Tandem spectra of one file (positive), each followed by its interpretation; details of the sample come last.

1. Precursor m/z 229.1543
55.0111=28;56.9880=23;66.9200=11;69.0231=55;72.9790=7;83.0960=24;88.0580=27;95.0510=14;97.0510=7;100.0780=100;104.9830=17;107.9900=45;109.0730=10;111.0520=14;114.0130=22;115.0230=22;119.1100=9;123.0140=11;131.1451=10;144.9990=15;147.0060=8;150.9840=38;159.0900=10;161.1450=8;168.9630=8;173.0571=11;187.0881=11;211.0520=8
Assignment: Best ion formula, uncertain: C11H21N2O3+. A better scan would help confirm this. RT 2002 s.

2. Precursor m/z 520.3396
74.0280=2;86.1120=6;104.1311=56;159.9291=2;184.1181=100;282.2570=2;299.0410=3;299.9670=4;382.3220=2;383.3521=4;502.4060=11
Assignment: The ion is C26H51NO7P+. A better scan would help confirm this. Much of the strong signal is not assigned to this ion. RT 2003 s.

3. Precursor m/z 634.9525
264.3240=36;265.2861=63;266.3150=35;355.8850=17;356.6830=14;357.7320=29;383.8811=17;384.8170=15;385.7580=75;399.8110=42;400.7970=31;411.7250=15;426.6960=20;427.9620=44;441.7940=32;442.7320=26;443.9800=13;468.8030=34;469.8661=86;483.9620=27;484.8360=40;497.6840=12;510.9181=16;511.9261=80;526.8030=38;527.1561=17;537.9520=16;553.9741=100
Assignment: Reads as inorganic or metal-containing ion. RT 2001 s.

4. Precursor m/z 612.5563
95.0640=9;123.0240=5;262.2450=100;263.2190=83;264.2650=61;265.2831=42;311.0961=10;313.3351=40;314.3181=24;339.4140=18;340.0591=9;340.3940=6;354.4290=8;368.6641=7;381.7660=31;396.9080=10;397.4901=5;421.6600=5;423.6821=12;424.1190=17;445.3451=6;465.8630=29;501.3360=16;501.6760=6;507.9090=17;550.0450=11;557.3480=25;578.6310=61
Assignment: Best ion formula, uncertain: C37H74NO5+. Much of the strong signal is not assigned to this ion. RT 2001 s.

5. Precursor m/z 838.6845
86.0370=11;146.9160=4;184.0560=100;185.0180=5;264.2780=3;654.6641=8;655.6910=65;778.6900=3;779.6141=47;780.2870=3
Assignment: Best ion formula, uncertain: C47H95N2NaO6P+. The selected precursor is its M+1 isotope peak. RT 2004 s.

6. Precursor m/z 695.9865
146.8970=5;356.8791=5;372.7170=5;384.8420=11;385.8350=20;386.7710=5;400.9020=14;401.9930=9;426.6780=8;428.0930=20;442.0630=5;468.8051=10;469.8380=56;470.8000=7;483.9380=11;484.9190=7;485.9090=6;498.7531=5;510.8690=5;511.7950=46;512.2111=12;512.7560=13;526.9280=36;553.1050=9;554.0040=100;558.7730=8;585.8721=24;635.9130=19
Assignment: Reads as inorganic or metal-containing ion. RT 2004 s.

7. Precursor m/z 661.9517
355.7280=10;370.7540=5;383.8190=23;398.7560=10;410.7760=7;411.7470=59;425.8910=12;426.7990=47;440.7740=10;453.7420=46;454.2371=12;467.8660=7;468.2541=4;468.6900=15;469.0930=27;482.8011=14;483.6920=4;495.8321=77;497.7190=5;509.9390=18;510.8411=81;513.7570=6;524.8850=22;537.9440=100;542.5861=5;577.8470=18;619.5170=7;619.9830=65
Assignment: Reads as inorganic or metal-containing ion. RT 2002 s.

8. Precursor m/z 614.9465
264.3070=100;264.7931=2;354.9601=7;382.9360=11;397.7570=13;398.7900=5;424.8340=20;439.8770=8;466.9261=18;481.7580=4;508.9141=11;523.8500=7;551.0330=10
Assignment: Reads as inorganic or metal-containing ion. RT 2002 s.

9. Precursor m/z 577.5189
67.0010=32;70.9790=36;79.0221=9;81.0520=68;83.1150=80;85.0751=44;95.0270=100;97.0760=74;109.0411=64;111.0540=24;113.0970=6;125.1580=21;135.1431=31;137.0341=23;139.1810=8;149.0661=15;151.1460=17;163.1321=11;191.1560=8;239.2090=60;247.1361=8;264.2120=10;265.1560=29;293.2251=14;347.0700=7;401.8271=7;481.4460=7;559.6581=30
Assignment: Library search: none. No confident formula. RT 2002 s.

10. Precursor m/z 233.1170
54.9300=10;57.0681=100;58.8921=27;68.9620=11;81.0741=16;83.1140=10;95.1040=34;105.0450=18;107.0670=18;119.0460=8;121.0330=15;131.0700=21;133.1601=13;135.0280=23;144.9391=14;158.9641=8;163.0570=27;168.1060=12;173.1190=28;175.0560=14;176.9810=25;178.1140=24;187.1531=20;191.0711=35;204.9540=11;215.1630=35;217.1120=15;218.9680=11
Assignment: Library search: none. No confident formula. RT 2004 s.

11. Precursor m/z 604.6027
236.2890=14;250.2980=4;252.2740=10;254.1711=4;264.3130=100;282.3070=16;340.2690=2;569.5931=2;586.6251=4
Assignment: The ion is C40H78NO2+. A better scan would help confirm this. Much of the strong signal is not assigned to this ion. RT 2002 s.

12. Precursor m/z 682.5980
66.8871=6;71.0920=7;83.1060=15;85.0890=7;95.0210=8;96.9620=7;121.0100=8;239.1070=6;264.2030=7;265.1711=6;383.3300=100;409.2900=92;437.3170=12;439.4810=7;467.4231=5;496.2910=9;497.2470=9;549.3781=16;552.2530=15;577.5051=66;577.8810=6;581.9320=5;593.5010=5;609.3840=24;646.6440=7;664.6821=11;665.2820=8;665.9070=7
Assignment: The ion is C41H80NO6+. A better scan would help confirm this. Much of the strong signal is not assigned to this ion. RT 2004 s.

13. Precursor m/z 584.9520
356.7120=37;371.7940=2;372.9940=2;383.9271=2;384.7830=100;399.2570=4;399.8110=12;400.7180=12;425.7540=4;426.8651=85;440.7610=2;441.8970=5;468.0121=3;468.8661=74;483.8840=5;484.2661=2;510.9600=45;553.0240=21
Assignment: Reads as inorganic or metal-containing ion. RT 2001 s.

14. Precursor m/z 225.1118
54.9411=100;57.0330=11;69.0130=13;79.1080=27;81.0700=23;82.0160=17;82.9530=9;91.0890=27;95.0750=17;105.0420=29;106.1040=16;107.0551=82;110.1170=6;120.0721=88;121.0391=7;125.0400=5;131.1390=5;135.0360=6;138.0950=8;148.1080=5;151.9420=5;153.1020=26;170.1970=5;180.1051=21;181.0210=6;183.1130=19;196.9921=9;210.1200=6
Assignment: The ion is C12H17O4+. A better scan would help confirm this. Much of the strong signal is not assigned to this ion. RT 2004 s.

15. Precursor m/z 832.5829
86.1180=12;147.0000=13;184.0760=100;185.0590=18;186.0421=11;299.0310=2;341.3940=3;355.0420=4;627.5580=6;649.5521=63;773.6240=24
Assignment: The ion is C46H84NNaO8P+. Class: Glycerophospholipids. A better scan would help confirm this. RT 2004 s.

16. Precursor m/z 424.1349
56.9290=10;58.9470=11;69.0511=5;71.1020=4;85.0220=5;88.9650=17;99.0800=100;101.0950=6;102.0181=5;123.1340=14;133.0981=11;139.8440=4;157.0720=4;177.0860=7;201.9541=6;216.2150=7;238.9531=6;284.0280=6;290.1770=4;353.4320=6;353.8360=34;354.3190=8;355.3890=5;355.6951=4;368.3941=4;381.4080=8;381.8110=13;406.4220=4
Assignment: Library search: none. No confident formula. RT 2003 s.

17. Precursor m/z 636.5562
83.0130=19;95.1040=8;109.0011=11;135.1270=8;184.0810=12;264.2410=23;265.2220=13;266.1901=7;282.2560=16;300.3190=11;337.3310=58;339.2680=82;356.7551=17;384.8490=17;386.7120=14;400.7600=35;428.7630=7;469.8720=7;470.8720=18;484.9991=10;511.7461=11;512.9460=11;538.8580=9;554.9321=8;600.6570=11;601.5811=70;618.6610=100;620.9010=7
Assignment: Best ion formula, uncertain: C39H74NO5+. A better scan would help confirm this. Much of the strong signal is not assigned to this ion. RT 2001 s.

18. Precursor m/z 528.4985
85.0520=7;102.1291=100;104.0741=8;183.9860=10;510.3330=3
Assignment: Best ion formula, uncertain: C32H66NO4+. A better scan would help confirm this. RT 2003 s.

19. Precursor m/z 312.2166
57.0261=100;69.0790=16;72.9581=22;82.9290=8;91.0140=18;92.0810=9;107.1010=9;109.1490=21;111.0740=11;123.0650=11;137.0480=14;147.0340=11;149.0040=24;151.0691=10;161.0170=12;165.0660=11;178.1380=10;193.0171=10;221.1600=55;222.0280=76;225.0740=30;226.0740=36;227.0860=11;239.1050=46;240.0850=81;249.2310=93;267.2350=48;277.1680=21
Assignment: Best ion formula, uncertain: C17H30NO4+. A better scan would help confirm this. Much of the strong signal is not assigned to this ion. RT 2002 s.

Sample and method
Source: Homo sapiens
Instrument: Orbitrap Eclipse
Study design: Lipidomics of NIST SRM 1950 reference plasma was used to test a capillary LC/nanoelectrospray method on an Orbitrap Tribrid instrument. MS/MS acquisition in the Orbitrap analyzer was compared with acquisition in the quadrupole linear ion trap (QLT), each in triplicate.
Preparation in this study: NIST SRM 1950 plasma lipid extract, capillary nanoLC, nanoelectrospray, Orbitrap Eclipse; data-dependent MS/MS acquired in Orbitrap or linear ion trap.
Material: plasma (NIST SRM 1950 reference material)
Method: MS/MS in quadrupole linear ion trap
Dataset: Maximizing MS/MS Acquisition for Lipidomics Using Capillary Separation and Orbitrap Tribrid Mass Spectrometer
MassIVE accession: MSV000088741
